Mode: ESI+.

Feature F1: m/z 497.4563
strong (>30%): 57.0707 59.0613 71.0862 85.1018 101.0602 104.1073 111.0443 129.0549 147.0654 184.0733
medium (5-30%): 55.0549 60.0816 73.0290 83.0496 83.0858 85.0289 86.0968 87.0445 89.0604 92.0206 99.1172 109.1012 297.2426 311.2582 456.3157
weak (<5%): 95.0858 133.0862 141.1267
By mass alone: 129.0549 C6H9O3+, 111.0443 C6H7O2+, 109.1012 C8H13+, 104.1073 C5H14NO+, 101.0602 C5H9O2+, 99.1172 C7H15+, 89.0604 C4H9O2+, 87.0445 C4H7O2+, 86.0968 C5H12N+, 85.1018 C6H13+, 85.0289 C4H5O2+, 83.0858 C6H11+, 83.0496 C5H7O+, 73.0290 C3H5O2+, 71.0862 C5H11+, 55.0549 C4H7+. Formula: undetermined. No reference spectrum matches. It comes off at 7.9 min.

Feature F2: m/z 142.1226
strong (>30%): 58.0659 [C3H8N+ (C5H8O lost)] 84.0813 [C5H10N+ (C3H6O lost)] 142.1226 [C8H16NO+ precursor]
medium (5-30%): 71.0611
weak (<5%): 59.0693 60.0452 67.0550 72.0451 [C3H6NO+ (C5H10 lost)] 83.0859 85.0845 99.0808 100.1126
Likely formula C8H15NO ([M+H]+, ion C8H16NO+). It comes off at 7.9 min.

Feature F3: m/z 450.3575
strong (>30%): 60.0816
medium (5-30%): 59.0612 71.0861 [C5H11+] 149.0231 [C8H5O3+]
weak (<5%): 57.0706 [C4H9+] 73.0288 83.0858 85.1016 [C6H13+] 92.0200 95.0860 150.0268 151.0278 167.0339 405.3568 415.3548
Tentative composition C27H48NO4+. This ion alone may not settle the call. It comes off at 7.9 min.

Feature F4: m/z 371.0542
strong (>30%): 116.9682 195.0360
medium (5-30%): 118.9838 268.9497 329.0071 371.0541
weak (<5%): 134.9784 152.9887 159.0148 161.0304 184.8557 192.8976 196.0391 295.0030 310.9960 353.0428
Likely metal adduct ion. It comes off at 7.9 min.

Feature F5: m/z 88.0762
strong (>30%): 88.0762 [C4H10NO+ precursor]
medium (5-30%): 70.0658 [C4H8N+ (H2O lost)] 72.0450 [C3H6NO+ (CH4 lost)]
weak (<5%): 68.0501 72.9987
Likely formula C4H9NO ([M+H]+, ion C4H10NO+). It comes off at 7.9 min.

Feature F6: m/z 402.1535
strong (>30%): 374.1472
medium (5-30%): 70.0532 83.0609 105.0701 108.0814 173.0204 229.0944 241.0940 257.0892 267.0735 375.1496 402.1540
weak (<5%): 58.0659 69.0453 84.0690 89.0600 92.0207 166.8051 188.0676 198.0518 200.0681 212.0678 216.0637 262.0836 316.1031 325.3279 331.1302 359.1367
By mass alone: 108.0814 C7H10N+, 105.0701 C8H9+, 83.0609 C4H7N2+. Tentative formulas, best first: C15H22ClN9NaO+ (88% of fragment height). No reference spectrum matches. It comes off at 7.9 min.

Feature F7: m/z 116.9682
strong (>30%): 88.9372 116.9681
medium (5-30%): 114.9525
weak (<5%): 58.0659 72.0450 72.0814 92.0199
Likely inorganic or metal-containing ion. It comes off at 7.9 min.

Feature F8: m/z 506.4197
strong (>30%): 60.0816 [C3H10N+]
medium (5-30%): 59.0611 71.0862 [C5H11+] 85.1017 [C6H13+]
weak (<5%): 57.0706 [C4H9+] 67.0550 69.0704 81.0705 83.0859 91.0544 92.0206 95.0860 107.0857 109.1011 116.9684 121.1015 135.0793 136.0487 149.0228 195.0358 465.7057
Tentatively the lipid CAR 22:0 (C29H57NO4, [M+Na]+). This ion alone may not settle the call. It comes off at 8.0 min.

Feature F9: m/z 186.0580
strong (>30%): 186.0579 [C8H12NO2S+ precursor]
medium (5-30%): 106.0654 [C7H8N+ (CH4O2S lost)]
weak (<5%): 74.0970 84.9602 88.0220 [C3H6NS+ (C5H6O2 lost)] 93.0577 [C6H7N+•] 102.9706 130.1592 168.0473
Tentative composition C8H12NO2S+. It comes off at 8.0 min.

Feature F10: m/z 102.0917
strong (>30%): 59.0499 [C3H7O+ (C2H5N lost)] 61.0292 74.0971 [C4H12N+ (CO lost)]
medium (5-30%): 53.0031 58.0660 [C3H8N+ (C2H4O lost)] 60.0452 [C2H6NO+ (C3H6 lost)] 60.0533 60.0815 [C3H10N+ (C2H2O lost)] 72.0813 [C4H10N+ (CH2O lost)] 84.0894 102.0916 [C5H12NO+ precursor]
weak (<5%): 84.0814 92.0226
Tentative composition C5H12NO+. Possibly formed in the source. It comes off at 8.0 min.

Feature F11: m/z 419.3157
strong (>30%): 71.0862 [C5H11+] 85.1017 [C6H13+] 149.0231 [C8H5O3+]
medium (5-30%): 57.0707 [C4H9+]
weak (<5%): 56.0625 81.0703 89.0603 116.1450 127.1479 [C9H19+] 137.0456 167.0343 [C8H7O4+]
Likely formula C26H42O4 ([M+H]+, ion C26H43O4+). Likely class: Benzene and substituted derivatives. It comes off at 8.0 min.
Possible structures for C26H42O4 [M+H]+ (probability): Diisononyl phthalate, CC(C)CCCCCCOC(=O)c1ccccc1C(=O)OCCCCCCC(C)C, p=30%; Bis(3,5,5-trimethylhexyl) phthalate, CC(CCOC(=O)c1ccccc1C(=O)OCCC(C)CC(C)(C)C)CC(C)(C)C, p=5%; bis(2,4-dimethylheptyl) benzene-1,2-dicarboxylate, CCCC(C)CC(C)COC(=O)c1ccccc1C(=O)OCC(C)CC(C)CCC, p=3%; not listed, p=62%

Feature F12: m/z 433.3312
strong (>30%): 57.0707 [C4H9+] 71.0862 [C5H11+] 85.1017 [C6H13+] 149.0231 [C8H5O3+]
medium (5-30%): 67.0548 [C5H7+] 69.0706 [C5H9+] 81.0705 [C6H9+] 83.0859 [C6H11+] 89.0601 95.0861 [C7H11+] 119.0859 [C9H11+] 238.9994 364.3586 415.2526 415.3564
weak (<5%): 60.0814 97.1015 [C7H13+] 109.1010 116.9677 121.1019 133.0857 135.1171 141.1627 147.8546 217.0184 396.3834
Likely formula C27H44O4 ([M+H]+, ion C27H45O4+). Likely class: Benzene and substituted derivatives. It comes off at 8.0 min.
Possible structures for C27H44O4 [M+H]+ (probability): CC(C)CCCCCCCOC(=O)c1ccccc1C(=O)OCCCCCCC(C)C, p=14%; 2-O-decyl 1-O-nonyl benzene-1,2-dicarboxylate, CCCCCCCCCCOC(=O)c1ccccc1C(=O)OCCCCCCCCC, p=9%; not listed, p=77%

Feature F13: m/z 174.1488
strong (>30%): 88.0221 98.0969 [C6H12N+ (C3H8O2 lost)] 130.0322 156.1382 [C9H18NO+ (H2O lost)]
medium (5-30%): 58.0659 [C3H8N+ (C6H12O2 lost)]
weak (<5%): 67.0042 69.0704 81.0703 86.0062 92.0190 92.0234 99.0811 99.1000 112.0614 114.0914 114.9525 119.1107 132.0807 150.9744 157.1414 174.1490 [C9H20NO2+ precursor]
The ion is C9H20NO2+. It comes off at 8.0 min.
Possible structures for C9H21NO3 [M+H-H2O]+ (probability): Triisopropanolamine, CC(O)CN(CC(C)O)CC(C)O, p=30%; not listed, p=70%

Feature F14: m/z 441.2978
strong (>30%): 441.2964 [C26H42NaO4+ precursor]
medium (5-30%): 57.0706 [C4H9+] 59.0611 71.0861 [C5H11+] 101.0600 [C5H9O2+] 111.0441 [C6H7O2+] 129.0546 [C6H9O3+] 147.0650 [C6H11O4+] 159.0276 160.0320 210.0531 298.2438
weak (<5%): 55.0549 [C4H7+] 85.0955
Tentative composition C26H42NaO4+. This scan alone may not settle the call. It comes off at 8.0 min.
Possible structures for C26H42O4 [M+Na]+ (probability): Diisononyl phthalate, CC(C)CCCCCCOC(=O)c1ccccc1C(=O)OCCCCCCC(C)C, p=8%; bis(2-ethylheptyl) benzene-1,2-dicarboxylate, CCCCCC(CC)COC(=O)c1ccccc1C(=O)OCC(CC)CCCCC, p=3%; not listed, p=89%

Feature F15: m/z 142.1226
strong (>30%): 58.0659 [C3H8N+ (C5H8O lost)] 84.0813 [C5H10N+ (C3H6O lost)] 142.1225 [C8H16NO+ precursor]
medium (5-30%): 71.0610
weak (<5%): 57.0706 60.0451 67.0550 70.0658 72.0450 83.0861 85.0845 99.0809
Likely formula C8H15NO ([M+H]+, ion C8H16NO+). It comes off at 8.1 min.

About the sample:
Source: Homo sapiens
Acquired on: Q-Exactive MS
Study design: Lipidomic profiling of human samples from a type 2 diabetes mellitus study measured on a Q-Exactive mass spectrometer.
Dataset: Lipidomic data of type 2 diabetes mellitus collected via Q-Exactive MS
